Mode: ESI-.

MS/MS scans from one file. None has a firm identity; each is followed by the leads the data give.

{"title": "F1", "prec_mz": 706.6355, "rt_sec": 1103, "collision_energy": 27.5, "peak_list": [[59.0137, 773, "C2H3O2-"], [61.9883, 999], [98.3345, 448]]}
Annotation: The ion is C44H84NO5-. A better scan would help confirm this. (p = 0.94)

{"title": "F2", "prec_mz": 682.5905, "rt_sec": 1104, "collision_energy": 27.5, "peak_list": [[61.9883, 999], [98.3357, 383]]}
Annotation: The ion is C42H81ClNO3-. Another ion of the same compound would help confirm this. (p = 0.98)

{"title": "F3", "prec_mz": 738.6261, "rt_sec": 1104, "collision_energy": 27.5, "peak_list": [[61.9883, 999], [78.9590, 77], [91.0036, 74, "C2H3O4-"]]}
Annotation: The ion is C44H84NO7-. Another ion of the same compound would help confirm this. (p = 0.95)
